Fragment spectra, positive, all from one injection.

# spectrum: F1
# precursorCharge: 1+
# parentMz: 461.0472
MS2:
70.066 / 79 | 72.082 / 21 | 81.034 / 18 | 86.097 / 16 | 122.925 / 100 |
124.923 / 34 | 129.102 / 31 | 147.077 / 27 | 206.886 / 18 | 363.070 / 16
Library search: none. No confident formula. By mass alone: 147.077 C5H11N2O3+, 129.102 C6H13N2O+, 86.097 C5H12N+, 81.034 C5H5O+. Commonly read as 86.097 (leucine or isoleucine immonium), though other structures fit. tR 10.2 min.

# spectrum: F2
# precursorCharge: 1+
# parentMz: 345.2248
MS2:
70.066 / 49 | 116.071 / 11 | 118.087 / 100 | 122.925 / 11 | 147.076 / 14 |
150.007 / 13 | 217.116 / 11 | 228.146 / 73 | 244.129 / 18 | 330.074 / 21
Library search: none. No confident formula. By mass alone: 118.087 C5H12NO2+, 116.071 C5H10NO2+. tR 10.2 min.

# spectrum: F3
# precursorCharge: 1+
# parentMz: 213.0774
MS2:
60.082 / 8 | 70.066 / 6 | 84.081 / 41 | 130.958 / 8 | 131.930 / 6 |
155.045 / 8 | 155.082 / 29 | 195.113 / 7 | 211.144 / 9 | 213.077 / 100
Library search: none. No confident formula. tR 10.2 min.

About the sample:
Sample origin: Streptomyces nojiriensis
Mass spectrometer: Q Exactive HF
Preparation in this study: Culture extract analysed by LC-MS/MS on a Q Exactive HF; HPLC with UV detection at 310 and 420 nm; molecular networking on GNPS.
Sample metadata: material: culture extract; genotype: wild type; strain: JCM 3382; genome: CP071139
Study: LC-MS/MS analaysis of Streptomyces nojiriensis JCM 3382 for secondary metabolite screening
MassIVE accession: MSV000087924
